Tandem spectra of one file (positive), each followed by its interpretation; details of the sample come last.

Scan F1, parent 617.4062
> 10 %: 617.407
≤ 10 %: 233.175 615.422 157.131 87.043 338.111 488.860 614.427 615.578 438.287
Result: Best ion formula, uncertain: C36H57O8+. This scan alone may not settle the call. Eluted at 8.5 min.

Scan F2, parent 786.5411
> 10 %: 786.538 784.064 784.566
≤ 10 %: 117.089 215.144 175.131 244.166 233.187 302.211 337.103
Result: Best ion formula, uncertain: C46H77NO7P+. This scan alone may not settle the call. Eluted at 8.6 min.

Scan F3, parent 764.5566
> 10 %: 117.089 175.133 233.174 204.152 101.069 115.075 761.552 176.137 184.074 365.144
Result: Best ion formula, uncertain: C44H79NO7P+. This scan alone may not settle the call. Eluted at 8.6 min.

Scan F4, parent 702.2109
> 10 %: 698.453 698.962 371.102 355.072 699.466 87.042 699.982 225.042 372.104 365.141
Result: Likely siloxane background ion. Estimated probability 0.95. Eluted at 8.6 min.

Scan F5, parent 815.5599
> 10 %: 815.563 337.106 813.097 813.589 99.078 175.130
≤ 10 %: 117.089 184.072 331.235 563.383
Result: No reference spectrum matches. Formula: undetermined. Eluted at 8.7 min.

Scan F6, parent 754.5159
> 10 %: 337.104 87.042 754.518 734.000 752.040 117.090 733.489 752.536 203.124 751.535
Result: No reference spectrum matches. Formula: undetermined. Eluted at 8.7 min.

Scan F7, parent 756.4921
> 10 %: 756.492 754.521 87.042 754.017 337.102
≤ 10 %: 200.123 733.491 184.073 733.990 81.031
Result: Best ion formula, uncertain: C40H70NO12+. This scan alone may not settle the call. Eluted at 8.7 min.

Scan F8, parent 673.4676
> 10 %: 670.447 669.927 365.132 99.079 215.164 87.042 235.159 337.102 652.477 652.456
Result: Best ion formula, uncertain: C40H65O8+. This scan alone may not settle the call. Eluted at 8.8 min.

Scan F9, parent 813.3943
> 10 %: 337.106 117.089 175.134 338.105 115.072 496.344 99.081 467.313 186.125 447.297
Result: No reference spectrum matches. Formula: undetermined. Low-mass fragments fit 99.081 C6H11O+. Eluted at 8.9 min.

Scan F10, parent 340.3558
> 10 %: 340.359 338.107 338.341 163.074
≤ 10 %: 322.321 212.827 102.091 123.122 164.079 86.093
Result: Best ion formula, uncertain: C22H46NO+. Eluted at 8.9 min.

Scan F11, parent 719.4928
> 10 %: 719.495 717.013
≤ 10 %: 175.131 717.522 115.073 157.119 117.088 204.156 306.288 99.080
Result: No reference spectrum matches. Formula: undetermined. Eluted at 8.9 min.

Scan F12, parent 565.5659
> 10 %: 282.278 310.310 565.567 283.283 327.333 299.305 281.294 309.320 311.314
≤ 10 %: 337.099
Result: [M+H]+ of C36H72N2O2; probably N-[2-(hexadecanoylamino)ethyl]octadecanamide, CCCCCCCCCCCCCCCCCC(=O)NCCNC(=O)CCCCCCCCCCCCCCC or a near isomer. This scan alone may not settle the call. Estimated probability 0.74. Eluted at 8.9 min.
Fragment ions: 281.294 = C18H37N2+ | 282.278 = C18H36NO+ | 299.305 = C18H39N2O+ | 310.310 = C20H40NO+ | 565.567 = C36H73N2O2+ (precursor)
Possible structures for C36H72N2O2 [M+H]+ (probability): N-[2-(hexadecanoylamino)ethyl]octadecanamide, CCCCCCCCCCCCCCCCCC(=O)NCCNC(=O)CCCCCCCCCCCCCCC (0.74) | none of these (0.26)

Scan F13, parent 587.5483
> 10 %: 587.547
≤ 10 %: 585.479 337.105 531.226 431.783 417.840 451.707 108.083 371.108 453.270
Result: Best ion formula, uncertain: C36H72N2NaO2+. Another ion of the same compound would help confirm this. Eluted at 9.0 min.

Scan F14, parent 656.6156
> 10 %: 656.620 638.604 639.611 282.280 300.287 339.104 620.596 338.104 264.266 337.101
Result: Ion formula C40H82NO5+; adduct and structure open. This scan alone may not settle the call. Eluted at 9.1 min.

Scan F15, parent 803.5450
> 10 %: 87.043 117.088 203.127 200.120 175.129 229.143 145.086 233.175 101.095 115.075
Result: Best ion formula, uncertain: C48H76NaO8+. This scan alone may not settle the call. Estimated probability 0.71. Eluted at 9.1 min.
Fragment ions: 87.043 = C4H7O2+ | 101.095 = C6H13O+ | 115.075 = C6H11O2+ | 145.086 = C7H13O3+ | 200.120 = C14H16O+• | 203.127 = C10H19O4+ | 229.143 = C12H21O4+ | 233.175 = C12H25O4+

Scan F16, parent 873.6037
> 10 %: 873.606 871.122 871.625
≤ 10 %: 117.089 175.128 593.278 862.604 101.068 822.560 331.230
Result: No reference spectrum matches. Formula: undetermined. Eluted at 9.1 min.

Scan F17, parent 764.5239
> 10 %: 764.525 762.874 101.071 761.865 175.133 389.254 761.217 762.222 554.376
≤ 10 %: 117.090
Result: Best ion formula, uncertain: C43H75NO8P+. This scan alone may not settle the call. Eluted at 9.1 min.

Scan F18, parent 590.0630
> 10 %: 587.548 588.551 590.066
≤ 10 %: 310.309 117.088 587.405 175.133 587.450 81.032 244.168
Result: Likely inorganic or metal-containing ion. This scan alone may not settle the call. Estimated probability 0.78. Eluted at 9.1 min.

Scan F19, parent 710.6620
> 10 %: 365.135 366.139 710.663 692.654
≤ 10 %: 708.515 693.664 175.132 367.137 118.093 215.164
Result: Best ion formula, uncertain: C44H88NO5+. This scan alone may not settle the call. Eluted at 9.3 min.

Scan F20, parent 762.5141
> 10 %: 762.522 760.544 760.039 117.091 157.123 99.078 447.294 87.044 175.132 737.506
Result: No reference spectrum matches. Formula: undetermined. Low-mass fragments fit 157.123 C9H17O2+, 87.044 C4H7O2+. Eluted at 9.3 min.

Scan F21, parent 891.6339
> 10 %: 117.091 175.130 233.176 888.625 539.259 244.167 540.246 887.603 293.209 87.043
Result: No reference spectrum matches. Formula: undetermined. Low-mass fragments fit 87.043 C4H7O2+. Eluted at 9.3 min.

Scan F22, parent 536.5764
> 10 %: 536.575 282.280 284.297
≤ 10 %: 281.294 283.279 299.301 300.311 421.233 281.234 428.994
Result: Best ion formula, uncertain: C36H74NO+. This scan alone may not settle the call. Estimated probability 0.80. Eluted at 9.4 min.
Fragment ions: 282.280 = C18H36NO+ | 536.575 = C36H74NO+ (precursor)
Possible structures for C36H73NO [M+H]+ (probability): N-octadecyloctadecanamide, CCCCCCCCCCCCCCCCCCNC(=O)CCCCCCCCCCCCCCCCC (0.15) | N-octadecyloctadecan-1-imine oxide, CCCCCCCCCCCCCCCCCC=[N+]([O-])CCCCCCCCCCCCCCCCCC (0.04) | none of these (0.81)

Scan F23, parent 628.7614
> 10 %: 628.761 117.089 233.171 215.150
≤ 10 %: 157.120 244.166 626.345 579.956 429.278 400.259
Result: Likely inorganic or metal-containing ion. This scan alone may not settle the call. Estimated probability 0.78. Eluted at 9.5 min.

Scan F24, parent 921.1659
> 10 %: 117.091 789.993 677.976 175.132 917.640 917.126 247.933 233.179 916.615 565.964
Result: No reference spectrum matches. Formula: undetermined. Low-mass fragments fit 117.091 C6H13O2+. Eluted at 9.6 min.

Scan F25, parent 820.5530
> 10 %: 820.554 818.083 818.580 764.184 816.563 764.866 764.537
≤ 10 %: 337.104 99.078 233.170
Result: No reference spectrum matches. Formula: undetermined. Eluted at 9.6 min.

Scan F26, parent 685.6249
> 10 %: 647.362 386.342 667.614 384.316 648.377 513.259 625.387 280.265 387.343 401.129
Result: Best ion formula, uncertain: C44H81N2O3+. Eluted at 9.6 min.

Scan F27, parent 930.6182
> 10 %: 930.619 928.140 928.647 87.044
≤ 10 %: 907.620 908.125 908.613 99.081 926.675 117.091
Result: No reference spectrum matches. Formula: undetermined. Low-mass fragments fit 117.091 C6H13O2+, 99.081 C6H11O+, 87.044 C4H7O2+. Eluted at 9.6 min.

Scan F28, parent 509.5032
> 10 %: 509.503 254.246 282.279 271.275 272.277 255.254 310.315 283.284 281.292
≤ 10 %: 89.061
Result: Tentatively N-[2-(tetradecanoylamino)ethyl]hexadecanamide, CCCCCCCCCCCCCCCC(=O)NCCNC(=O)CCCCCCCCCCCCC or a related isomer (C32H64N2O2, [M+H]+). This scan alone may not settle the call. Estimated probability 0.61. Eluted at 9.7 min.
Fragment ions: 254.246 = C16H32NO+ | 271.275 = C16H35N2O+ | 282.279 = C18H36NO+ | 509.503 = C32H65N2O2+ (precursor)
Possible structures for C32H64N2O2 [M+H]+ (probability): N-[2-(tetradecanoylamino)ethyl]hexadecanamide, CCCCCCCCCCCCCCCC(=O)NCCNC(=O)CCCCCCCCCCCCC (0.61) | none of these (0.39)

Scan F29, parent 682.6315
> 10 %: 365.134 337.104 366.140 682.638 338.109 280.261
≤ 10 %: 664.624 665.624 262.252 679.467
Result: Ion formula C42H84NO5+; adduct and structure open. Eluted at 9.8 min.

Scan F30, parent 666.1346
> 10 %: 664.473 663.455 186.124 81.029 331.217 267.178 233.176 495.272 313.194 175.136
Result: Best ion formula, uncertain: C21H30N7O14P2+. This scan alone may not settle the call. Eluted at 9.9 min.

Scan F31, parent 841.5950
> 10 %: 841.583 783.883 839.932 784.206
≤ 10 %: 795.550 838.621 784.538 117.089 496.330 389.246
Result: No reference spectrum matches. Formula: undetermined. Losses from the precursor: C2H6O to 795.550. Eluted at 9.9 min.

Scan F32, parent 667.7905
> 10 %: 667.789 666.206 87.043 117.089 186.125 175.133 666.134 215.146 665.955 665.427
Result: Likely inorganic or metal-containing ion. This scan alone may not settle the call. Estimated probability 0.78. Eluted at 9.9 min.

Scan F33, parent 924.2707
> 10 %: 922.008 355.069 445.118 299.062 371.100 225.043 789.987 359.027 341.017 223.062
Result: Likely siloxane background ion. This scan alone may not settle the call. Estimated probability 0.93. Eluted at 9.9 min.

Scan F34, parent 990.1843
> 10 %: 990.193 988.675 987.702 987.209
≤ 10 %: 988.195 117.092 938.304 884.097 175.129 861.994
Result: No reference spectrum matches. Formula: undetermined. Low-mass fragments fit 117.092 C6H13O2+. Eluted at 9.9 min.

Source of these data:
Acquired on: maXis
Sample metadata: run type: blank
Dataset: Danone fermentation study
Keywords: fecal, fermentation, fermented foods
